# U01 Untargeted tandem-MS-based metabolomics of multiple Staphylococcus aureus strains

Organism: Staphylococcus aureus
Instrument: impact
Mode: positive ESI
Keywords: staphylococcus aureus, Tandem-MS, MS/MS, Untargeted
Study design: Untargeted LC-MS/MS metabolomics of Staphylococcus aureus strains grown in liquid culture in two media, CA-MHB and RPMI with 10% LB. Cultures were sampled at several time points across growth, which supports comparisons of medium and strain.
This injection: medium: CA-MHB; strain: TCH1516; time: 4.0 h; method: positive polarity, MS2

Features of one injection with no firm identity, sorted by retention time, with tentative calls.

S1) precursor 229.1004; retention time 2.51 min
strong (>30%): 181.0966 [C9H13N2O2+ (CH4S lost)] 125.0701 [C6H9N2O+ (C4H8OS lost)]
medium (5-30%): 182.0996 153.1018 [C8H13N2O+ (C2H4OS lost)]
-> [M+H]+ of C10H16N2O2S; a weak lead is cyclo(methionylpropyl), CSCCC1NC(=O)C2CCCN2C1=O or something close to it.
Chance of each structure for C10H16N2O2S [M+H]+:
cyclo(methionylpropyl), CSCCC1NC(=O)C2CCCN2C1=O 0.60
something else 0.40

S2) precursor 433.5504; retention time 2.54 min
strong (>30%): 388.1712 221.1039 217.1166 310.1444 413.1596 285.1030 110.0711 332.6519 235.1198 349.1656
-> Unassigned.

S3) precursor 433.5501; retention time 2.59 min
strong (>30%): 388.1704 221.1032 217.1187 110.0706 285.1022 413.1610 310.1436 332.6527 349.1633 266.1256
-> Unknown.

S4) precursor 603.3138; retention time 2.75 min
strong (>30%): 244.1292 [C10H18N3O4+]
medium (5-30%): 603.3138 [C29H43N6O8+ precursor] 197.1283 [C10H17N2O2+] 147.0762 [C5H11N2O3+] 245.1321 169.1333 [C9H17N2O+] 407.1925 136.0751 [C8H10NO+] 233.1286 [C13H17N2O2+] 504.2465
-> [M+H]+ of C29H42N6O8; probably CC(C)C(N)C(=O)N1CCCC1C(=O)NC(Cc1ccc(O)cc1)C(=O)N1CCCC1C(=O)NC(CCC(N)=O)C(=O)O or a near isomer. Class: Polypeptides.
Chance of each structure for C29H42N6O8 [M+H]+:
CC(C)C(N)C(=O)N1CCCC1C(=O)NC(Cc1ccc(O)cc1)C(=O)N1CCCC1C(=O)NC(CCC(N)=O)C(=O)O 0.78
something else 0.22

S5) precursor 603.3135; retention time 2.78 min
strong (>30%): 244.1291 [C10H18N3O4+]
medium (5-30%): 603.3127 [C29H43N6O8+ precursor] 197.1284 [C10H17N2O2+] 147.0763 [C5H11N2O3+] 245.1317 169.1334 [C9H17N2O+] 407.1920 136.0754 [C8H10NO+] 233.1278 [C13H17N2O2+] 261.1238 [C14H17N2O3+]
-> [M+H]+ of C29H42N6O8; probably CC(C)C(N)C(=O)N1CCCC1C(=O)NC(Cc1ccc(O)cc1)C(=O)N1CCCC1C(=O)NC(CCC(N)=O)C(=O)O or a near isomer. Class: Polypeptides.
Chance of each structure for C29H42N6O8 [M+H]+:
CC(C)C(N)C(=O)N1CCCC1C(=O)NC(Cc1ccc(O)cc1)C(=O)N1CCCC1C(=O)NC(CCC(N)=O)C(=O)O 0.80
something else 0.20

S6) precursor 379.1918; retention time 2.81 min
strong (>30%): 157.0969 227.1035 199.1080 185.0917 195.1118 [C10H15N2O2+ (C6H13N2NaO3 lost)] 282.1443 [C13H20N3O4+ (C3H8NNaO lost)]
medium (5-30%): 324.1551 [C15H22N3O5+ (CH6NNa lost)] 217.0816 171.0771 197.1292
-> Ion formula probably C16H28N4NaO5+. Another ion of the same compound would help confirm this.

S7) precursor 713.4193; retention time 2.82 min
strong (>30%): 215.1383 [C10H19N2O3+] 486.2557 [C21H36N5O8+] 713.4180 [C32H57N8O10+ precursor] 385.2455 226.1185 [C10H16N3O3+] 502.2505 [C21H36N5O9+] 481.1959 [C15H29N8O10+] 237.1235 [C12H17N2O3+]
medium (5-30%): 272.1593 394.1627 [C18H24N3O7+]
-> Ion C32H57N8O10+, likely [M+H]+ of C32H56N8O10; structure open.

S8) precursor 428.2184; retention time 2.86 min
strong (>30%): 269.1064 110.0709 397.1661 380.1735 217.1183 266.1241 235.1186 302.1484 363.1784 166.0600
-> No annotation.

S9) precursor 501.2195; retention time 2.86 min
strong (>30%): 197.1283 [C10H17N2O2+] 259.0926 [C10H15N2O6+] 241.0824 [C10H13N2O5+]
medium (5-30%): 148.0605 [C5H10NO4+] 130.0496 [C5H8NO3+] 102.0548 [C4H8NO2+] 225.1233 [C11H17N2O3+] 84.0447 [C4H6NO+] 213.0870 [C9H13N2O4+] 198.1315
-> Ion C21H33N4O10+, likely [M+H]+ of C21H32N4O10; structure open. Class: Polypeptides.
Chance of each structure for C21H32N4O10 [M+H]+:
CC(C)CC(NC(=O)C1CCC(=O)N1)C(=O)NC(CCC(=O)O)C(=O)NC(CCC(=O)O)C(=O)O (in silico) 0.08
CCC(C)C(NC(=O)C1CCC(=O)N1)C(=O)NC(CCC(=O)O)C(=O)NC(CCC(=O)O)C(=O)O (in silico) 0.07
something else 0.85

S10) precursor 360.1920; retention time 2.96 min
strong (>30%): 217.1336 [C13H17N2O+ (C6H9NO3 lost)] 263.1391 [C14H19N2O3+ (C5H7NO lost)] 120.0803 [C8H10N+] 116.0700 [C5H10NO2+]
medium (5-30%): 218.1363 169.0757 [C11H9N2+ (C8H17NO4 lost)] 245.1273 [C14H17N2O2+ (C5H9NO2 lost)] 264.1398 181.0966 [C9H13N2O2+ (C10H13NO2 lost)] 360.1939 [C19H26N3O4+ precursor]
-> [M+H]+ of C19H25N3O4; a weak lead is Pro-Phe-Pro, O=C(NC(Cc1ccccc1)C(=O)N1CCCC1C(=O)O)C1CCCN1 or something close to it. Class: Polypeptides.
Chance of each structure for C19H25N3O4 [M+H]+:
Pro-Phe-Pro, O=C(NC(Cc1ccccc1)C(=O)N1CCCC1C(=O)O)C1CCCN1 0.57
Phe-Pro-Pro, NC(Cc1ccccc1)C(=O)N1CCCC1C(=O)N1CCCC1C(=O)O 0.08
something else 0.35

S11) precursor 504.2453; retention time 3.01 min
strong (>30%): 244.1278 [C10H18N3O4+] 217.1379 129.1024 [C6H13N2O+] 243.1327 [C11H19N2O4+] 147.0750 [C5H11N2O3+]
medium (5-30%): 172.1176 [C6H14N5O+] 302.1551 [C21H20NO+] 171.0749 [C7H11N2O3+] 110.0689 136.0771
-> Ion formula probably C24H34N5O7+. The call may need more than this one scan.
Chance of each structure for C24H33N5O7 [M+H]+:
NC(=O)CCC(NC(=O)C1CCCN1C(=O)C(Cc1ccc(O)cc1)NC(=O)C1CCCN1)C(=O)O (in silico) 0.10
something else 0.90

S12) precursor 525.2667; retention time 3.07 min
strong (>30%): 244.1291 [C10H18N3O4+]
medium (5-30%): 147.0765 [C5H11N2O3+] 227.1019 217.1168 [C9H17N2O4+] 199.1084 [C9H15N2O3+] 314.1732 [C19H24NO3+] 245.1317 167.0806 [C8H11N2O2+] 110.0719 [C5H8N3+] 226.1178 [C10H16N3O3+]
-> Ion formula probably C23H37N6O8+.

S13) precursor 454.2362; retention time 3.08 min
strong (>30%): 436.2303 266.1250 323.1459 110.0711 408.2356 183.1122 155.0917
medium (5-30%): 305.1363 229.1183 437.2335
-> Unknown.

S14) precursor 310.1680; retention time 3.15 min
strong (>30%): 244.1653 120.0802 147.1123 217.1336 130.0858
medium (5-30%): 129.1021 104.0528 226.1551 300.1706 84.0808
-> Small ions: 120.0802 C8H10N+, 84.0808 C5H10N+. Commonly read as 120.0802 (phenylalanine immonium), though other structures fit.

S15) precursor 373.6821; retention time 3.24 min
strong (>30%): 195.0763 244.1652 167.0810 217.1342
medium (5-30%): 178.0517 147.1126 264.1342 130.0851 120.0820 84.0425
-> Unassigned.

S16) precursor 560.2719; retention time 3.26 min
strong (>30%): 245.1133 [C10H17N2O5+] 169.0973 [C8H13N2O2+]
medium (5-30%): 141.1018 [C7H13N2O+] 246.1169 560.2725 [C27H38N5O8+ precursor] 120.0799 [C8H10N+] 217.1331 [C13H17N2O+] 392.1823 316.1662
weak (<5%): 298.1532 [C17H20N3O2+]
-> [M+H]+ of C27H37N5O8; probably CC(N)C(=O)N1CCCC1C(=O)NC(Cc1ccccc1)C(=O)N1CCCC1C(=O)NC(CCC(=O)O)C(=O)O or a near isomer. Class: Polypeptides.
Chance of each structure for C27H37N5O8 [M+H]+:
CC(N)C(=O)N1CCCC1C(=O)NC(Cc1ccccc1)C(=O)N1CCCC1C(=O)NC(CCC(=O)O)C(=O)O 0.78
something else 0.22

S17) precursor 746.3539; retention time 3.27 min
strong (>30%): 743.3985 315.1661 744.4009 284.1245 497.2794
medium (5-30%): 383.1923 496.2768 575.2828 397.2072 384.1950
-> Ion C35H52N7O9S+, likely [M+H]+ of C35H51N7O9S; structure open. A better scan would help confirm this.
Chance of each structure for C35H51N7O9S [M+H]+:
CS(=O)CCC(NC(=O)C1CCC(=O)N1)C(=O)N1CCCC1C(=O)NC(Cc1ccccc1)C(=O)N1CCCC1C(=O)NC(CCCCN)C(=O)O (in silico) 0.13
something else 0.87

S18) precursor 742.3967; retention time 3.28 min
strong (>30%): 742.3961 [C33H56N7O12+ precursor] 284.1238 496.2764 383.1922 397.2089
medium (5-30%): 468.2820 643.3298 [C28H47N6O11+ (C5H9NO lost)] 369.2126 595.3445 497.2800
-> [M+H]+ of C33H55N7O12; a weak lead is CCC(C)C(NC(=O)C(CCC(=O)O)NC(=O)CNC(=O)C1CCCN1C(=O)C(N)C(C)C)C(=O)NC(C(=O)NC(CCC(=O)O)C(=O)O)C(C)C or something close to it.
Chance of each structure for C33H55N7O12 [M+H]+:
CCC(C)C(NC(=O)C(CCC(=O)O)NC(=O)CNC(=O)C1CCCN1C(=O)C(N)C(C)C)C(=O)NC(C(=O)NC(CCC(=O)O)C(=O)O)C(C)C 0.62
CC(C)CC(NC(=O)C(CCC(=O)O)NC(=O)CNC(=O)C1CCCN1C(=O)C(N)C(C)C)C(=O)NC(C(=O)NC(CCC(=O)O)C(=O)O)C(C)C (in silico) 0.03
something else 0.35

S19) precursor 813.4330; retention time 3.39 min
strong (>30%): 528.3022 312.1917 597.3235 217.1182 318.1661 813.4329 [C36H61N8O13+ precursor]
medium (5-30%): 211.1436 [C11H19N2O2+] 529.3049 598.3269 183.1490 [C10H19N2O+]
-> Ion C36H61N8O13+, likely [M+H]+ of C36H60N8O13; structure open.

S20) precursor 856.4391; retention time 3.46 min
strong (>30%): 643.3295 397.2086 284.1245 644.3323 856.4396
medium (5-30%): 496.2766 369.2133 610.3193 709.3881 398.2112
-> Ion C37H62N9O14+, likely [M+H]+ of C37H61N9O14; structure open. Class: Carboxylic acids and derivatives.
Chance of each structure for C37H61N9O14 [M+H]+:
CCC(C)C(NC(=O)C(CCC(=O)O)NC(=O)CNC(=O)C1CCCN1C(=O)C(NC(=O)C(N)CC(N)=O)C(C)C)C(=O)NC(C(=O)NC(CCC(=O)O)C(=O)O)C(C)C (in silico) 0.07
CC(C)CC(NC(=O)C(CCC(=O)O)NC(=O)CNC(=O)C1CCCN1C(=O)C(NC(=O)C(N)CC(N)=O)C(C)C)C(=O)NC(C(=O)NC(CCC(=O)O)C(=O)O)C(C)C (in silico) 0.04
something else 0.89

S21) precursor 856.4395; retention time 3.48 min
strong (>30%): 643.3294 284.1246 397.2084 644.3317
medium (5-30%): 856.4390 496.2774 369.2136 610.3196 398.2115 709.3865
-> Ion C37H62N9O14+, likely [M+H]+ of C37H61N9O14; structure open. Class: Carboxylic acids and derivatives.
Chance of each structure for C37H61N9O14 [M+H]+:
CCC(C)C(NC(=O)C(CCC(=O)O)NC(=O)CNC(=O)C1CCCN1C(=O)C(NC(=O)C(N)CC(N)=O)C(C)C)C(=O)NC(C(=O)NC(CCC(=O)O)C(=O)O)C(C)C (in silico) 0.07
CC(C)CC(NC(=O)C(CCC(=O)O)NC(=O)CNC(=O)C1CCCN1C(=O)C(NC(=O)C(N)CC(N)=O)C(C)C)C(=O)NC(C(=O)NC(CCC(=O)O)C(=O)O)C(C)C (in silico) 0.04
something else 0.89

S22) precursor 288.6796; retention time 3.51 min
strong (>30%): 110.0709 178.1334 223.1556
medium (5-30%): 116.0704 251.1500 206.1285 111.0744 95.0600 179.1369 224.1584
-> Unassigned.

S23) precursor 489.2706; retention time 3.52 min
strong (>30%): 233.1284 [C13H17N2O2+] 211.1438 [C11H19N2O2+] 183.1489 [C10H19N2O+] 261.1234 [C14H17N2O3+] 136.0754 [C8H10NO+] 279.1340 [C14H19N2O4+]
medium (5-30%): 116.0700 [C5H10NO2+] 374.2079 [C20H28N3O4+ (C5H9NO2 lost)] 376.1868 489.2698 [C25H37N4O6+ precursor]
-> [M+H]+ of C25H36N4O6; a weak lead is CC(C)CC(N)C(=O)N1CCCC1C(=O)NC(Cc1ccc(O)cc1)C(=O)N1CCCC1C(=O)O or something close to it. Class: Polypeptides.
Chance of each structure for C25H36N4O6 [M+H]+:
CC(C)CC(N)C(=O)N1CCCC1C(=O)NC(Cc1ccc(O)cc1)C(=O)N1CCCC1C(=O)O 0.34
CCC(C)C(N)C(=O)N1CCCC1C(=O)NC(Cc1ccc(O)cc1)C(=O)N1CCCC1C(=O)O (in silico) 0.06
something else 0.60

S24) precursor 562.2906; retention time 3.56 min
strong (>30%): 229.1543 [C11H21N2O3+]
medium (5-30%): 183.1499 [C10H19N2O+] 185.0918 [C8H13N2O3+] 230.1573 203.1009 [C8H15N2O4+] 175.1073 [C7H15N2O3+] 223.1540 211.1446 [C11H19N2O2+] 217.1299 251.1512
-> Ion C24H44N5O8S+, likely [M+H]+ of C24H43N5O8S; structure open.

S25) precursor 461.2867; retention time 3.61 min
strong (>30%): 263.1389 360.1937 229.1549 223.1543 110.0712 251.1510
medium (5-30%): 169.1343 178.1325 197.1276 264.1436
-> Small ions: 169.1343 C9H17N2O+.

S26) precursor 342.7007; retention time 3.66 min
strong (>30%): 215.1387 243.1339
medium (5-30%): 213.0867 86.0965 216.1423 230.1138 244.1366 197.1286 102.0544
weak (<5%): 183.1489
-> Small ions: 102.0544 C4H8NO2+, 86.0965 C5H12N+.

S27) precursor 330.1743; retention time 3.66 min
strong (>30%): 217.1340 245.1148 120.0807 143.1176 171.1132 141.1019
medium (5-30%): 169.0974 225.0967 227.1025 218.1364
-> Small ions: 120.0807 C8H10N+. Commonly read as 120.0807 (phenylalanine immonium), though other structures fit.

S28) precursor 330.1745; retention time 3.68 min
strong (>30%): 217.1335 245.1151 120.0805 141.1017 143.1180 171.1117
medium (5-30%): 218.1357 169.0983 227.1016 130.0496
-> Small ions: 130.0496 C5H8NO3+, 120.0805 C8H10N+. Commonly read as 120.0805 (phenylalanine immonium), though other structures fit.

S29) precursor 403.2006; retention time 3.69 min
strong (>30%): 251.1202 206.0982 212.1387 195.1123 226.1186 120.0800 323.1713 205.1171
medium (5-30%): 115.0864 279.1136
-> Small ions: 115.0864 C5H11N2O+.

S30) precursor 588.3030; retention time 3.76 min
strong (>30%): 169.1334 [C9H17N2O+] 263.1395 [C14H19N2O3+] 197.1282 [C10H17N2O2+] 326.1715
medium (5-30%): 166.0858 [C9H12NO2+] 209.0918 [C10H13N2O3+] 181.0972 [C9H13N2O2+] 588.3024 [C29H42N5O8+ precursor] 264.1431 327.1747
-> [M+H]+ of C29H41N5O8; probably CC(C)C(NC(=O)C1CCCN1)C(=O)NC(CCC(=O)O)C(=O)N1CCCC1C(=O)NC(Cc1ccccc1)C(=O)O or a near isomer. Class: Polypeptides.
Chance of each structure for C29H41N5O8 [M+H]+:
CC(C)C(NC(=O)C1CCCN1)C(=O)NC(CCC(=O)O)C(=O)N1CCCC1C(=O)NC(Cc1ccccc1)C(=O)O 0.80
something else 0.20
